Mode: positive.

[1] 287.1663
103.055: 0.12 C8H7+
105.068: 0.15 C8H9+
107.049: 0.68 C7H7O+
108.054: 0.10
121.028: 0.16 C7H5O2+
121.066: 0.12 C8H9O+
128.065: 0.21
131.088: 0.14
133.064: 0.13 C9H9O+
133.100: 0.11 C10H13+
145.064: 0.17 C10H9O+
147.081: 0.18 C10H11O+
149.062: 0.14
157.065: 1.00 C11H9O+
158.071: 0.10
171.080: 0.19 C12H11O+
183.080: 0.12 C13H11O+
195.082: 0.12
196.085: 0.20
197.092: 0.20
210.134: 0.10
287.167: 0.15
-> Best ion formula, uncertain: C18H23O3+. Confidence 0.83. It comes off at 4.1 min.

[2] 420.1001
81.037: 0.20
106.040: 0.32 C5H4N3+
136.038: 0.27 C7H6NO2+ from *Cc1ccc([N+](=O)[O-])cc1
148.104: 0.13
152.014: 0.54
153.018: 0.17
154.011: 0.13
157.079: 0.18 C7H13N2S+
172.020: 0.18 C10H6NS+
182.094: 0.13
198.093: 0.15
200.025: 0.16
208.065: 0.17
209.100: 0.17
241.061: 0.15
242.063: 0.38
267.109: 0.18
271.057: 0.16
288.054: 1.00 C12H10N5O2S+ from *n1cnc2c(SCc3ccc([N+](=O)[O-])cc3)ncnc21
289.060: 0.20
313.059: 0.14
402.088: 0.19 C17H16N5O5S+ (H2O lost)
-> [M+H]+ of C17H17N5O6S, probably O=[N+]([O-])c1ccc(CSc2ncnc3c2ncn3C2OC(CO)C(O)C2O)cc1. Confidence 0.79. It comes off at 4.1 min.
Chance of each structure for C17H17N5O6S [M+H]+: O=[N+]([O-])c1ccc(CSc2ncnc3c2ncn3C2OC(CO)C(O)C2O)cc1 0.79 | O=[N+]([O-])c1ccc(CSc2ncnc3c2ncn3C2(O)COC(CO)C2O)cc1 0.04 | O=[N+]([O-])c1ccc(CC23N=CN(C4OC(CO)C(O)C4O)C2=NC=NC3=S)cc1 0.04 | something else 0.13

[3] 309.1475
59.924: 0.12
63.045: 0.16 C2H7O2+
115.054: 0.13 C9H7+
116.051: 0.17
131.002: 0.15
152.065: 0.29
164.069: 0.19
165.069: 1.00
166.081: 0.16
167.086: 1.00 C13H11+
184.941: 0.13
188.053: 0.14
196.057: 0.14
217.098: 0.15
228.094: 0.27
230.117: 0.15
232.184: 0.13
233.064: 0.18
239.105: 0.23
241.102: 0.15
243.116: 0.66
244.122: 0.16
-> Best ion formula, uncertain: C18H22NaO3+. Another ion of the same compound would help confirm this. Confidence 0.81. It comes off at 4.1 min.

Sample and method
Acquired on: maXis
Preparation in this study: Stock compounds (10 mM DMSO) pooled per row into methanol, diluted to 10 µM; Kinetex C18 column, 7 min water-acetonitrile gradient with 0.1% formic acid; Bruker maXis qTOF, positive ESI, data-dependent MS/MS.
Dose: 10 µM
Run type: standard
Extract: methanol
Data set: NIH Pharmacologically Active Library
